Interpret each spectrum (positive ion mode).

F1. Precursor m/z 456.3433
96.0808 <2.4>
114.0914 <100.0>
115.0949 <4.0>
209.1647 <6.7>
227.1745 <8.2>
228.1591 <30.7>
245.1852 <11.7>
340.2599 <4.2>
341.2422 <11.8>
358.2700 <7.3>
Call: Small ions: 114.0914 C6H12NO+. No confident formula. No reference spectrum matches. Retention time: 3.1 min.

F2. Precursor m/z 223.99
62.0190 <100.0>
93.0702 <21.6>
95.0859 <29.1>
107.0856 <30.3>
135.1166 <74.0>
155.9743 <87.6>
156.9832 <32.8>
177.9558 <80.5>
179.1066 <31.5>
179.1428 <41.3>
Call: Likely inorganic or metal-containing ion. This scan alone may not settle the call. Confidence 0.78. Retention time: 3.1 min.

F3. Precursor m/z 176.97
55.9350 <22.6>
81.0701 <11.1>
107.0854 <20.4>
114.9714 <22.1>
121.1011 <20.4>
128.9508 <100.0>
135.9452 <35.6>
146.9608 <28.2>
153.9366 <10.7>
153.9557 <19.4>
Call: Likely inorganic or metal-containing ion. Confidence 0.80. Retention time: 3.1 min.

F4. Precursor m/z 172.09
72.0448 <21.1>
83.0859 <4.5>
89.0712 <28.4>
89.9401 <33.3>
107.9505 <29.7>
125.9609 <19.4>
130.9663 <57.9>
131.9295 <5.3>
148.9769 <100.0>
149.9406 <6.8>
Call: No confident formula. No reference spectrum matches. Retention time: 3.1 min.

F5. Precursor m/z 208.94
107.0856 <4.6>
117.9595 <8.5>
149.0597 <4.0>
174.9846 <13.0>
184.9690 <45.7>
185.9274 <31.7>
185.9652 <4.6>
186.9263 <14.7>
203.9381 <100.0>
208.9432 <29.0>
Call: Likely inorganic or metal-containing ion. Confidence 0.80. Retention time: 3.1 min.

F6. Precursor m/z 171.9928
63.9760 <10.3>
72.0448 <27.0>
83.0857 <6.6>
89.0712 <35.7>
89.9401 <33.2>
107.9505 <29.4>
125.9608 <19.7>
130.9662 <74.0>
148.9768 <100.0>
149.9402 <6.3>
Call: Likely inorganic or metal-containing ion. Confidence 0.80. Retention time: 3.1 min.

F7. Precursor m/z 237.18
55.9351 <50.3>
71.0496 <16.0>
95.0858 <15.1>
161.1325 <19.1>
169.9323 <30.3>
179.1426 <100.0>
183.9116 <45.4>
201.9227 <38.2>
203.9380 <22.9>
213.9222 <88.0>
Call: No confident formula. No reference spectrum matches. Retention time: 3.1 min.

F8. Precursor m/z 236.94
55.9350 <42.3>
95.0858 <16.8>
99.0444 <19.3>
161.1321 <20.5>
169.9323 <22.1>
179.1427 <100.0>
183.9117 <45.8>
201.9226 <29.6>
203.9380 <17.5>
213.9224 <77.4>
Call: Reads as iron adduct ion (FeC9H6O2Cl+). Confidence 0.80. Retention time: 3.1 min.

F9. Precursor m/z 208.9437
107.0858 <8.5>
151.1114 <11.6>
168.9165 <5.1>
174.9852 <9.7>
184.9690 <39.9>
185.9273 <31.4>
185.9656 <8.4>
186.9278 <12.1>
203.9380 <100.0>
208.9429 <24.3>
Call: Likely inorganic or metal-containing ion. Confidence 0.80. Retention time: 3.2 min.

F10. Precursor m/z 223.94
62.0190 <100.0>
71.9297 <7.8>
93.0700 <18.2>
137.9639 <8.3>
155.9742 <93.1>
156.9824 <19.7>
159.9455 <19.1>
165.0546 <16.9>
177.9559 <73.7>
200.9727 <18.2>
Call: Likely inorganic or metal-containing ion. Confidence 0.80. Retention time: 3.2 min.

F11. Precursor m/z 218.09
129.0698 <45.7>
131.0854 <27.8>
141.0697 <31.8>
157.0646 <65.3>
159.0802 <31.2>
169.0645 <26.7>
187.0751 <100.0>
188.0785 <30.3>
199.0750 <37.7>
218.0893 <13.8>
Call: No confident formula. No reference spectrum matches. Retention time: 3.2 min.

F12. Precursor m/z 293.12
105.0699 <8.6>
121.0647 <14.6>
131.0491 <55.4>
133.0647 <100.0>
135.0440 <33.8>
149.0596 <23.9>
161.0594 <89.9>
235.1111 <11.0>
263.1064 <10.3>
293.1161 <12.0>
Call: Small ions: 121.0647 C8H9O+, 105.0699 C8H9+. No confident formula. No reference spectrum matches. Retention time: 3.2 min.

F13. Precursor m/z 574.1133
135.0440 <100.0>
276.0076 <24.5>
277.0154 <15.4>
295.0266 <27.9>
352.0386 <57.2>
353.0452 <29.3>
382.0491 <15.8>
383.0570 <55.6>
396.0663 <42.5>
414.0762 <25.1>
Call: No confident formula. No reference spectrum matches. Retention time: 3.2 min.

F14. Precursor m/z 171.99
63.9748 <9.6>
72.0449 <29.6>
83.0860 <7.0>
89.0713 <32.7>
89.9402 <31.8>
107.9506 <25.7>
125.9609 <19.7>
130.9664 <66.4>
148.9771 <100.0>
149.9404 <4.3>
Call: Likely inorganic or metal-containing ion. Confidence 0.80. Retention time: 3.2 min.

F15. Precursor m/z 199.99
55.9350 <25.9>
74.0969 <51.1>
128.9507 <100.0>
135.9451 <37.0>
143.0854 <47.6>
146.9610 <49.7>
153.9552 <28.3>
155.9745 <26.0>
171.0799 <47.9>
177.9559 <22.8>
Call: Reads as iron adduct ion (FeC4H13O3Cl+). Confidence 0.94. Retention time: 3.2 min.

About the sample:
Organism: Euphorbiaceae
MS platform: Q-Exactive Plus
Preparation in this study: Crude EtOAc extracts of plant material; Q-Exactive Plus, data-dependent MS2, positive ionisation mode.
Material: plant crude extract
Method: Q-Exactive Plus, ddMS2, positive mode
Setting: New Caledonia
Extract: ethyl acetate
Project: New Caledonian Euphorbiaceae part1
